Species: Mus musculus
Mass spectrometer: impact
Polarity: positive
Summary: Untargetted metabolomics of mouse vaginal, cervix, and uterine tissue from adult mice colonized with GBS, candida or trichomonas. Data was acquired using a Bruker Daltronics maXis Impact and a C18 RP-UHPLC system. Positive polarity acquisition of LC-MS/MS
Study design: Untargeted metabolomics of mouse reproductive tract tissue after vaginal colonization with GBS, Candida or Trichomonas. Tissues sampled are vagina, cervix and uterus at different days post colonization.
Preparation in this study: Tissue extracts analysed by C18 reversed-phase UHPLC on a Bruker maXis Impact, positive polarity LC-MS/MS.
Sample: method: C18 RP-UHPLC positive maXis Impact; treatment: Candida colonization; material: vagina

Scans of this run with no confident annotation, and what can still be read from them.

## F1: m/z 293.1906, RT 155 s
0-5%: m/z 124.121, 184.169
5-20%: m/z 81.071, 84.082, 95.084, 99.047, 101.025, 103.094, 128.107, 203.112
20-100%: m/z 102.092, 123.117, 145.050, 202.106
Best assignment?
Fragments with one fitting formula: 123.117 C9H15+, 84.082 C5H10N+.

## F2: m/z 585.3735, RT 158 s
0-5%: m/z 128.108 [C7H14NO+], 228.114, 402.215
5-20%: m/z 103.097, 123.116 [C9H15+], 203.110, 284.187 [C15H26NO4+], 302.193, 385.270 [C20H37N2O5+], 467.349 [C26H47N2O5+], 485.361 [C26H49N2O6+]
20-100%: m/z 102.092 [C5H12NO+], 202.106, 558.016, 585.374 [C30H53N2O9+ (precursor)]
Best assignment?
Likely formula C30H52N2O9 ([M+H]+, ion C30H53N2O9+). Estimated probability 0.72.

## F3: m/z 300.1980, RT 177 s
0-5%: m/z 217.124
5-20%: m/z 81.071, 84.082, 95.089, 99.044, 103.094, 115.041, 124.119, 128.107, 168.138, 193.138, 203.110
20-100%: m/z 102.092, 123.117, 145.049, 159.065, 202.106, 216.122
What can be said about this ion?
Probably not a sample metabolite as such: magnesium adduct ion, MgC12H31NO4Na+. Estimated probability 0.56.

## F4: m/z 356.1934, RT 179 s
0-5%: m/z 272.140, 273.145
5-20%: m/z 164.107 [C10H14NO+]
20-100%: m/z 271.141 [C14H20N2NaO2+], 356.193 [C18H27N3NaO3+ (precursor)]
Annotation?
Likely formula C18H27N3O3 ([M+Na]+, ion C18H27N3NaO3+). This ion alone may not settle the call. Estimated probability 0.82.

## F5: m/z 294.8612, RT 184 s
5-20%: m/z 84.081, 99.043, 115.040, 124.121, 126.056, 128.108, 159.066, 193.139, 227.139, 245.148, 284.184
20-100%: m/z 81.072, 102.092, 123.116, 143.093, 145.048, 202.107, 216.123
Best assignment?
Fragments with one fitting formula: 84.081 C5H10N+.

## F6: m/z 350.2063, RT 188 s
5-20%: m/z 84.083, 99.044 [C5H7O2+], 102.091 [C5H12NO+], 115.039 [C5H7O3+], 123.117 [C9H15+], 124.075, 184.132 [C10H18NO2+], 203.111, 228.125, 243.145, 245.150 [C11H21N2O4+], 247.931, 324.216
20-100%: m/z 143.095, 145.050 [C6H9O4+], 159.064, 202.105, 216.122 [C10H18NO4+]
What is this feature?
Likely formula C18H27N3O4 ([M+H]+, ion C18H28N3O4+). This scan alone may not settle the call. Estimated probability 0.70.
Ranked candidates for C18H27N3O4 [M+H]+: Leu-Ala-Phe, CC(C)CC(N)C(=O)NC(C)C(=O)NC(Cc1ccccc1)C(=O)O 0.05; Phe-Ala-Ile, CCC(C)C(NC(=O)C(C)NC(=O)C(N)Cc1ccccc1)C(=O)O 0.05; Phe-Ile-Ala, CCC(C)C(NC(=O)C(N)Cc1ccccc1)C(=O)NC(C)C(=O)O 0.04; Ala-Phe-Leu, CC(C)CC(NC(=O)C(Cc1ccccc1)NC(=O)C(C)N)C(=O)O 0.03; Phe-Leu-Ala, CC(C)CC(NC(=O)C(N)Cc1ccccc1)C(=O)NC(C)C(=O)O 0.03; something else 0.80

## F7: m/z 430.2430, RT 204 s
0-5%: m/z 202.107 [C9H16NO4+]
5-20%: m/z 102.092, 115.039 [C5H7O3+ (*C(=O)CCC(=O)OC)], 123.118 [C9H15+], 217.126, 242.137, 430.241 [C21H36NO8+ (precursor)]
20-100%: m/z 159.065 [C7H11O4+ (*CCOC(=O)CCC(=O)OC)], 216.122 [C10H18NO4+]
Best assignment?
Likely COC(=O)CCC(=O)OCCN1C(C)(C)CC(OC(=O)CCC(=O)OC)CC1(C)C (C21H35NO8, [M+H]+). Likely class: Carboxylic acids and derivatives. Estimated probability 0.78.
Ranked candidates for C21H35NO8 [M+H]+: COC(=O)CCC(=O)OCCN1C(C)(C)CC(OC(=O)CCC(=O)OC)CC1(C)C 0.78; something else 0.22

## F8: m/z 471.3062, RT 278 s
0-5%: m/z 84.082, 202.105, 401.222
5-20%: m/z 81.070 [C6H9+], 103.095, 124.119, 128.108 [C7H14NO+], 424.312
20-100%: m/z 102.092 [C5H12NO+], 123.116 [C9H15+], 471.307 [C24H43N2O7+ (precursor)]
Annotation?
Likely formula C24H42N2O7 ([M+H]+, ion C24H43N2O7+). Estimated probability 0.79.

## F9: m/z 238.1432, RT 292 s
0-5%: m/z 119.086 [C9H11+]
5-20%: m/z 109.066, 148.075, 150.131, 179.125, 238.146 [C13H20NO3+ (precursor)]
20-100%: m/z 136.112 [C9H14N+], 178.122 [C11H16NO+]
Identity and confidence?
Likely formula C13H19NO3 ([M+H]+, ion C13H20NO3+). Estimated probability 0.89.

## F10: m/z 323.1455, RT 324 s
0-5%: m/z 209.061
5-20%: m/z 139.074, 210.154, 251.125 [C12H20NaO4+], 321.276, 323.144 [C15H24NaO6+ (precursor)]
20-100%: m/z 209.150 [C11H22NaO2+]
Annotation?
Ion formula probably C15H24NaO6+. This scan alone may not settle the call. Estimated probability 0.85.

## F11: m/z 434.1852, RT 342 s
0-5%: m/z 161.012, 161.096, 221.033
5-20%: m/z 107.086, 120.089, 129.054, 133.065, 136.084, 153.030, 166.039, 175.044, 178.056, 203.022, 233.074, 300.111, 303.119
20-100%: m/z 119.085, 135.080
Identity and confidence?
Fragments with one fitting formula: 119.085 C9H11+, 107.086 C8H11+.

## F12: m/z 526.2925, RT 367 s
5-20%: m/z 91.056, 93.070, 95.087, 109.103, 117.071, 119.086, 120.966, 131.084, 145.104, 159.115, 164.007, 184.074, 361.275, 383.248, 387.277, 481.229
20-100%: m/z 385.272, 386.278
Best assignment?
Ion formula probably C27H45NO7P+. This scan alone may not settle the call.

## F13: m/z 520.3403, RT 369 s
5-20%: m/z 124.999 [C2H6O4P+], 185.076, 337.273 [C21H37O3+]
20-100%: m/z 184.073 [C5H15NO4P+]
What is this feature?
Likely the lipid LPC 18:2 (C26H50NO7P, [M+H]+). Estimated probability 0.84.

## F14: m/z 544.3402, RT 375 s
0-5%: m/z 146.982
5-20%: m/z 86.098, 124.999 [C2H6O4P+], 185.077, 483.250
20-100%: m/z 104.108 [C5H14NO+], 184.073 [C5H15NO4P+], 544.340 [C28H51NO7P+ (precursor)]
Best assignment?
Likely the lipid LPC 20:4 (C28H50NO7P, [M+H]+). Estimated probability 0.73.

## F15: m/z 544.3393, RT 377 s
0-5%: m/z 86.098, 337.274 [C21H37O3+], 484.245
5-20%: m/z 125.000 [C2H6O4P+], 146.981, 185.076, 483.246, 544.337 [C28H51NO7P+ (precursor)]
20-100%: m/z 104.106 [C5H14NO+], 184.072 [C5H15NO4P+]
What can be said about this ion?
Likely the lipid LPC 20:4 (C28H50NO7P, [M+H]+). Estimated probability 0.73.

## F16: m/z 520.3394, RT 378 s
0-5%: m/z 258.108, 337.272 [C21H37O3+]
5-20%: m/z 86.098, 125.000 [C2H6O4P+], 185.075, 314.274, 459.249, 460.252, 518.321, 520.339 [C26H51NO7P+ (precursor)]
20-100%: m/z 104.108 [C5H14NO+], 146.981, 184.072 [C5H15NO4P+], 313.273 [C19H37O3+]
What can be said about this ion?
A weak lead: LPC 18:2, C26H50NO7P, [M+H]+. Estimated probability 0.54.

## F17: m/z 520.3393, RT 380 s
0-5%: m/z 502.329 [C26H49NO6P+]
5-20%: m/z 86.098, 124.999, 146.980, 185.077, 313.273 [C19H37O3+], 337.274 [C21H37O3+], 339.287 [C21H39O3+], 459.246
20-100%: m/z 104.107 [C5H14NO+], 184.073 [C5H15NO4P+], 520.339 [C26H51NO7P+ (precursor)]
What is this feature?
A weak lead: LPC 18:2, C26H50NO7P, [M+H]+. Estimated probability 0.54.

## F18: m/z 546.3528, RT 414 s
5-20%: m/z 86.099, 104.109, 123.117 [C9H15+], 124.999, 195.000, 207.994, 285.275, 443.263, 462.269, 488.283, 495.241
20-100%: m/z 146.981 [C2H5NaO4P+], 184.073, 341.303 [C21H41O3+], 342.311, 461.264 [C21H43NaO7P+], 487.280 [C23H45NaO7P+], 546.352 [C26H54NNaO7P+ (precursor)]
Identity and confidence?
Likely the lipid LPC 18:0 (C26H54NO7P, [M+Na]+). Estimated probability 0.77.

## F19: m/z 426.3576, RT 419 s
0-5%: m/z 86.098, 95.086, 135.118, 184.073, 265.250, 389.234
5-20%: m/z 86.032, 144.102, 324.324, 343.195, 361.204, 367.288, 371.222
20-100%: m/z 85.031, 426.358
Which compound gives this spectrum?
The ion is C25H48NO4+. This scan alone may not settle the call. Much of the strong signal is not assigned to this ion.

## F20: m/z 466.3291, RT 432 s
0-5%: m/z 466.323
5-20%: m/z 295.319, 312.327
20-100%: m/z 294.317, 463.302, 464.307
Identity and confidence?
The ion is C23H49NO6P+. This scan alone may not settle the call.

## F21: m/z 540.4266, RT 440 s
0-5%: m/z 284.266
5-20%: m/z 102.092 [C5H12NO+], 184.073, 366.332
20-100%: m/z 123.117 [C9H15+], 283.263 [C18H35O2+], 340.320 [C21H42NO2+], 341.324, 540.426 [C31H58NO6+ (precursor)]
What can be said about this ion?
Likely formula C31H57NO6 ([M+H]+, ion C31H58NO6+). Estimated probability 0.81.
Ranked candidates for C31H57NO6 [M+H]+: CCCCCCCCCCCCCCCC(=O)OCCN1C(C)(C)CC(OC(=O)CCC(=O)O)CC1(C)C (in silico) 0.23; something else 0.77

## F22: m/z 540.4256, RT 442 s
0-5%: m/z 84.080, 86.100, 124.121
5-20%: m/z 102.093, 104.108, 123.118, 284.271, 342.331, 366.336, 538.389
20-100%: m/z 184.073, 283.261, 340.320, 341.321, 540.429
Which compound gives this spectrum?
Fragments with one fitting formula: 123.118 C9H15+, 104.108 C5H14NO+.

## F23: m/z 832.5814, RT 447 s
0-5%: m/z 207.998 [C3H8NNaO6P+]
5-20%: m/z 146.982 [C2H5NaO4P+], 649.518, 650.522, 651.530, 773.510 [C43H75NaO8P+], 774.520, 832.584 [C46H84NNaO8P+ (precursor)]
20-100%: m/z 184.073
Identity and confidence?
Ion formula probably C46H84NNaO8P+. Estimated probability 0.61.

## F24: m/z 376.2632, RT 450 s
5-20%: m/z 86.061 [C4H8NO+], 117.070 [C9H9+], 120.089, 131.086 [C10H11+], 146.104, 160.121, 185.131, 376.268 [C26H34NO+ (precursor)]
20-100%: m/z 119.085 [C9H11+], 145.100 [C11H13+], 159.117 [C12H15+]
Which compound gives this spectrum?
Likely formula C26H33NO ([M+H]+, ion C26H34NO+). Estimated probability 0.88.

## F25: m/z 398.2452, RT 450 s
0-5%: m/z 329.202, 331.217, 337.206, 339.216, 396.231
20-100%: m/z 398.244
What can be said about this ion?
The ion is C26H33NNaO+. This ion alone may not settle the call.
